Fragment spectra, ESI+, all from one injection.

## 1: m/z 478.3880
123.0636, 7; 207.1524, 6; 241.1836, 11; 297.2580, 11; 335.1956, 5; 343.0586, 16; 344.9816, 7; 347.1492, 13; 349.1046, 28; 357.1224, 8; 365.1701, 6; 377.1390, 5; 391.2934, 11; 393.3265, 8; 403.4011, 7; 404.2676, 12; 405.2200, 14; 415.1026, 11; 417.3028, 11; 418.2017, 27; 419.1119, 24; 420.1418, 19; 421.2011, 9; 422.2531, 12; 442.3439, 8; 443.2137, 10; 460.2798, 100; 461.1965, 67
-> Ion formula probably C29H52NO4+. This scan alone may not settle the call. Much of the strong signal is not assigned to this ion. RT = 1570 s

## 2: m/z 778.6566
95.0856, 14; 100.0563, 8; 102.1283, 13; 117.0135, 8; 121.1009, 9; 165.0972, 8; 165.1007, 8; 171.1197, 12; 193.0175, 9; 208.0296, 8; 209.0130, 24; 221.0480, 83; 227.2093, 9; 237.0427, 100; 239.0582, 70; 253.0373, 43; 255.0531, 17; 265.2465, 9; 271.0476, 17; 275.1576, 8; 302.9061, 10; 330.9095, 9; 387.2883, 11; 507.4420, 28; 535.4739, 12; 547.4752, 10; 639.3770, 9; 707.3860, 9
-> By mass alone: 121.1009 C9H13+, 95.0856 C7H11+. Formula: undetermined. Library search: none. RT = 1573 s

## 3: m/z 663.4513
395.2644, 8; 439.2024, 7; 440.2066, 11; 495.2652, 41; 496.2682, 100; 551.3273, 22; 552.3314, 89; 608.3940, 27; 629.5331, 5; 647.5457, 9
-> Tentatively Tris(2,4-di-tert-butylphenyl)phosphate, CC(C)(C)c1ccc(OP(=O)(Oc2ccc(C(C)(C)C)cc2C(C)(C)C)Oc2ccc(C(C)(C)C)cc2C(C)(C)C)c(C(C)(C)C)c1 (C42H63O4P, [M+H]+). RT = 1574 s

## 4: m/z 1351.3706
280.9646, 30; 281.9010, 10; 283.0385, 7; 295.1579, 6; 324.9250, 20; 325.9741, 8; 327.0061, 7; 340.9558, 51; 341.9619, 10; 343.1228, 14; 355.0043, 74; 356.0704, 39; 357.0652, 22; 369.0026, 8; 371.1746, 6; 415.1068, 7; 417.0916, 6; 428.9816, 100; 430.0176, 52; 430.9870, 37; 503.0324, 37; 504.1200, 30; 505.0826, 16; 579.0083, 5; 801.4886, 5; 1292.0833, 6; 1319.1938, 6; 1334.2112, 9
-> Reads as siloxane background ion. This scan alone may not settle the call. RT = 1582 s

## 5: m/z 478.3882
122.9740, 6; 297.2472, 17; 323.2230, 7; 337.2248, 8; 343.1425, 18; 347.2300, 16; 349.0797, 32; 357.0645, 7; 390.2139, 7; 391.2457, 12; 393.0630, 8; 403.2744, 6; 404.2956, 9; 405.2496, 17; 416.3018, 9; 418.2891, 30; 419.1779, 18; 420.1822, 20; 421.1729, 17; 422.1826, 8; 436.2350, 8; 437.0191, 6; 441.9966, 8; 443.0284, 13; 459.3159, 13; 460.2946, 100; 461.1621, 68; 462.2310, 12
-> Ion formula probably C29H52NO4+. This scan alone may not settle the call. Much of the strong signal is not assigned to this ion. RT = 1589 s

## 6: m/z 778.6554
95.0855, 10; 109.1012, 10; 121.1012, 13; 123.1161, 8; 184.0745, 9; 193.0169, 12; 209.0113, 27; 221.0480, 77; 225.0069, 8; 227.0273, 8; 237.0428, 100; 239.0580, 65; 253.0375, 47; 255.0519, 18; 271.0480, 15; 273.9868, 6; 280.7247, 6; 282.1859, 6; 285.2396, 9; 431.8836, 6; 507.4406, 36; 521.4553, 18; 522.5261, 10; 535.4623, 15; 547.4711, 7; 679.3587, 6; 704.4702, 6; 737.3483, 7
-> By mass alone: 123.1161 C9H15+, 121.1012 C9H13+, 109.1012 C8H13+, 95.0855 C7H11+. Formula: undetermined. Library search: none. RT = 1589 s

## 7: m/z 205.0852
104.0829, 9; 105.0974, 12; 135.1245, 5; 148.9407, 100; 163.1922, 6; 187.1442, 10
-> Ion formula probably C12H13O3+. Much of the strong signal is not assigned to this ion. RT = 1596 s

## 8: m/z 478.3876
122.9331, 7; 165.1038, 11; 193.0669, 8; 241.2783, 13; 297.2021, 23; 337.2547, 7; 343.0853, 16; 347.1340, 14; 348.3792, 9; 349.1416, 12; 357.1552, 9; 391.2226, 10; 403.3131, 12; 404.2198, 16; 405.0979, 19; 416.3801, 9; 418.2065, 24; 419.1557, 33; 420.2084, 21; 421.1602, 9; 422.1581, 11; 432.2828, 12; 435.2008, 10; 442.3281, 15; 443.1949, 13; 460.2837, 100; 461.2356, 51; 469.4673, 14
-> Ion formula probably C29H52NO4+. This scan alone may not settle the call. Much of the strong signal is not assigned to this ion. RT = 1597 s

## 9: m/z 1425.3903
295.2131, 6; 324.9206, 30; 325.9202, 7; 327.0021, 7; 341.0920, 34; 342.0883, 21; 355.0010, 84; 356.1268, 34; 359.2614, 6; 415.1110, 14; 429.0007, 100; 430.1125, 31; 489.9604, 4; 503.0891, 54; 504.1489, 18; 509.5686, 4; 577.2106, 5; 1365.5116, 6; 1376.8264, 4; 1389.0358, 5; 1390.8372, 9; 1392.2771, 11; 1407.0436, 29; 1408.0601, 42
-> Reads as siloxane background ion. This scan alone may not settle the call. RT = 1600 s

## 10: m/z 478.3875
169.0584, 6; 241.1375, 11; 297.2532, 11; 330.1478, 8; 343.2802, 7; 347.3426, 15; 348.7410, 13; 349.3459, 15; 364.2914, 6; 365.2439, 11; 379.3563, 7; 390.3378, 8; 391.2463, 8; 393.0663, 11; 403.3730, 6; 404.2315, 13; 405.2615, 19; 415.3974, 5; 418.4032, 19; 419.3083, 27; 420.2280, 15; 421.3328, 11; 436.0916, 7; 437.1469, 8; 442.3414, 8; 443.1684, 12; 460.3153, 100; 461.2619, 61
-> Ion formula probably C29H52NO4+. Much of the strong signal is not assigned to this ion. RT = 1607 s

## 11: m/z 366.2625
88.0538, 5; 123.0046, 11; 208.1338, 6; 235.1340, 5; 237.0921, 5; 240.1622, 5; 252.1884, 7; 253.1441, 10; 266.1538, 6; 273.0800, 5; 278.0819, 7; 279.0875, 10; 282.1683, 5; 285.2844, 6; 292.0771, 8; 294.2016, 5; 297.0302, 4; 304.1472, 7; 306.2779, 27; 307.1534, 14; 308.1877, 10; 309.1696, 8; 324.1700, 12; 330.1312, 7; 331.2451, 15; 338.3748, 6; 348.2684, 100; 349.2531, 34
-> Ion formula probably C21H36NO4+. Much of the strong signal is not assigned to this ion. RT = 1623 s

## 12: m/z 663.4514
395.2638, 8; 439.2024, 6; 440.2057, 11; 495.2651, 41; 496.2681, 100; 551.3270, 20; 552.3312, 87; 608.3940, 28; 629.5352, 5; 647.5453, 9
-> Tentatively Tris(2,4-di-tert-butylphenyl)phosphate, CC(C)(C)c1ccc(OP(=O)(Oc2ccc(C(C)(C)C)cc2C(C)(C)C)Oc2ccc(C(C)(C)C)cc2C(C)(C)C)c(C(C)(C)C)c1 (C42H63O4P, [M+H]+). RT = 1624 s

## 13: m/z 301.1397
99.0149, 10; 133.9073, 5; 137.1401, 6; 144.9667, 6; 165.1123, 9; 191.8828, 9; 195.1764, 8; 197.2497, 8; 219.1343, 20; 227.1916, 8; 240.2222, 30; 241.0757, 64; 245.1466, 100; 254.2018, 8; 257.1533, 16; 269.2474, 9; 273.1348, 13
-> Ion formula probably C16H22NaO4+. This scan alone may not settle the call. RT = 1627 s

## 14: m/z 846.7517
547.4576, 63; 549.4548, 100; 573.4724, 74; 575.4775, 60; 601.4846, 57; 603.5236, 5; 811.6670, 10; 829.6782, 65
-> Ion formula probably C53H100NO6+. RT = 1630 s

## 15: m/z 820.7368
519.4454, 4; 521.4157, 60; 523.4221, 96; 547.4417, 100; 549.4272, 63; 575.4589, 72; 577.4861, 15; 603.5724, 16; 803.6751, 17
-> Ion formula probably C51H98NO6+. Much of the strong signal is not assigned to this ion. RT = 1630 s

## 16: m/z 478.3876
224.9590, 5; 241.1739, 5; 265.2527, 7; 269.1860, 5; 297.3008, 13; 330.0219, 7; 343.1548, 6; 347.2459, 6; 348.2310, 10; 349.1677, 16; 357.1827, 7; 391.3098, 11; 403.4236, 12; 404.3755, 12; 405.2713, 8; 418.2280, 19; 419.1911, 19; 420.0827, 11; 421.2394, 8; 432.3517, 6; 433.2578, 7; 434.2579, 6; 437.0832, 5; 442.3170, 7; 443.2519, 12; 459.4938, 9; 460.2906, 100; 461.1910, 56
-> Ion formula probably C29H52NO4+. This scan alone may not settle the call. Much of the strong signal is not assigned to this ion. RT = 1632 s

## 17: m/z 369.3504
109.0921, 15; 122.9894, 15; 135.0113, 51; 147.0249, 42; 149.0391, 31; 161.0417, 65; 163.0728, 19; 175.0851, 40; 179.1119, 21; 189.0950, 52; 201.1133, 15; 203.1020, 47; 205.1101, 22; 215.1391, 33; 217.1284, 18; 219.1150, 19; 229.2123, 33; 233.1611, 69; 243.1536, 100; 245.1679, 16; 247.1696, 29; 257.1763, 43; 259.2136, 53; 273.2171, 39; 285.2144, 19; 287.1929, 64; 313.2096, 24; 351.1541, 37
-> Composition C27H45+; not identified further. This scan alone may not settle the call. Much of the strong signal is not assigned to this ion. RT = 1636 s

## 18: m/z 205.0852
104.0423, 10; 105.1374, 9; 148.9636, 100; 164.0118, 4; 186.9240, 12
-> Ion formula probably C12H13O3+. This scan alone may not settle the call. Much of the strong signal is not assigned to this ion. RT = 1639 s

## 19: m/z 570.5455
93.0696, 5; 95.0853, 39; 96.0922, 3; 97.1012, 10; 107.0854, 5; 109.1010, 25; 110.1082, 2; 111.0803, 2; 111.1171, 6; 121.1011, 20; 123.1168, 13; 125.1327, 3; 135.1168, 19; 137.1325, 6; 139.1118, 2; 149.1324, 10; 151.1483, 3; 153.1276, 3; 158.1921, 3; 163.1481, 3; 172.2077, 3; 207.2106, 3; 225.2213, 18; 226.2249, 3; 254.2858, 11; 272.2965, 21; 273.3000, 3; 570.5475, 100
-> By mass alone: 163.1481 C12H19+, 153.1276 C10H17O+, 151.1483 C11H19+, 149.1324 C11H17+, 139.1118 C9H15O+, 137.1325 C10H17+, 135.1168 C10H15+, 125.1327 C9H17+, 123.1168 C9H15+, 121.1011 C9H13+, 111.1171 C8H15+, 111.0803 C7H11O+, 109.1010 C8H13+, 107.0854 C8H11+, 97.1012 C7H13+, 95.0853 C7H11+, 93.0696 C7H9+. Formula: undetermined. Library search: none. RT = 1652 s

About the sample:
MS platform: LTQ Velos ETD
Preparation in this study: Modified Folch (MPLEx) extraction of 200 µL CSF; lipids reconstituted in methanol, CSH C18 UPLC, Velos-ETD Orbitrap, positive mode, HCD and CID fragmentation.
Method: lipidomics LC-MS/MS positive mode
Run type: pooled QC
Title: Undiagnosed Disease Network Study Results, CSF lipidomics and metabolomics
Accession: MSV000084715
